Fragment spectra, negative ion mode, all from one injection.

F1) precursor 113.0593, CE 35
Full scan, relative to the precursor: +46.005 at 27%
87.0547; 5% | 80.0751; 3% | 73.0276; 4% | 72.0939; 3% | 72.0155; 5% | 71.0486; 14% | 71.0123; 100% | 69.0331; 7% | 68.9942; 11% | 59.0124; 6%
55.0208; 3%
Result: Precursor loses C2H2O to 71.0486, C3H6 to 71.0123. It comes off at 113 s.

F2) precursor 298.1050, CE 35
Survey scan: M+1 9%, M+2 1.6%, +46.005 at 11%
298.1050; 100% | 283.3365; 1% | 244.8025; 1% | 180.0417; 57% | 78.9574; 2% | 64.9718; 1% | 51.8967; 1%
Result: Ranked ion formulas (unconfirmed): C12H16N3O6-, score 0.08. It comes off at 212 s.

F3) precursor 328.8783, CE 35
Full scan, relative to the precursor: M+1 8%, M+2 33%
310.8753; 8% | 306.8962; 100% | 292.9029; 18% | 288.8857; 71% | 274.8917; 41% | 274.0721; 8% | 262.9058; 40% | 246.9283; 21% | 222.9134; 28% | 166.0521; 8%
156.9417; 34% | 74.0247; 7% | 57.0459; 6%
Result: Likely inorganic or metal-containing ion. It comes off at 1057 s.

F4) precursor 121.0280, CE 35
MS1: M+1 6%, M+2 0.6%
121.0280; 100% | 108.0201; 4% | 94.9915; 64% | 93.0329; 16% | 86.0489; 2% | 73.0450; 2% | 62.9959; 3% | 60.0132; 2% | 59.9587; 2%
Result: Precursor loses CO to 93.0329. Fragments with one fitting formula: 108.0201 C4H2N3O-. It comes off at 1169 s.

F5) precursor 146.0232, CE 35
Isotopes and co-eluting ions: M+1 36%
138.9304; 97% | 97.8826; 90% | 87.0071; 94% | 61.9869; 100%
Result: Likely inorganic or metal-containing ion. It comes off at 1575 s.

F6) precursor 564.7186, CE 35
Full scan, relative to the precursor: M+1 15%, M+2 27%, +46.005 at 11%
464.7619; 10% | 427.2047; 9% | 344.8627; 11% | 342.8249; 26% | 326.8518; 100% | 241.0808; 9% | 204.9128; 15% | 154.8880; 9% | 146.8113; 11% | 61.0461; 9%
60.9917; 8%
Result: Likely inorganic or metal-containing ion. It comes off at 1152 s.

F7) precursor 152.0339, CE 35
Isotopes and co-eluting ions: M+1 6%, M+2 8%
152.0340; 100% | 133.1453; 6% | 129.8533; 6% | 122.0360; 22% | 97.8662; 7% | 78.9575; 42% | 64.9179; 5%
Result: Fragments with one fitting formula: 122.0360 C5H4N3O-. It comes off at 1311 s.

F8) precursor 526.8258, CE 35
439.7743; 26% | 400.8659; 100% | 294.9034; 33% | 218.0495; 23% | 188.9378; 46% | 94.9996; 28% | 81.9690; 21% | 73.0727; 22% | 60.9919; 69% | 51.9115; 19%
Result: Likely inorganic or metal-containing ion. It comes off at 1098 s.

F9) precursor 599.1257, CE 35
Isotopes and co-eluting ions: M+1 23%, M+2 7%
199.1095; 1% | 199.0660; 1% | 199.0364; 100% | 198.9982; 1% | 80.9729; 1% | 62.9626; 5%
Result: Ranked ion formulas (unconfirmed): C26H23N4O13-, score 0.13. It comes off at 317 s.

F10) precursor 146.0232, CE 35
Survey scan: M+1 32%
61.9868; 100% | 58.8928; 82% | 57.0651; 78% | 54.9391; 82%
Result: Likely inorganic or metal-containing ion. It comes off at 1454 s.

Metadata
Sample origin: Mus musculus
Acquired on: Thermo Q Exactive Orbitrap
Sample: material: fetal heart; health: diabetic pregnancy (hyperglycemic); time: embryonic day 12; genotype: Akita diabetic dam; treatment: 13C-glucose infusion of dam for 3 hours
Dataset: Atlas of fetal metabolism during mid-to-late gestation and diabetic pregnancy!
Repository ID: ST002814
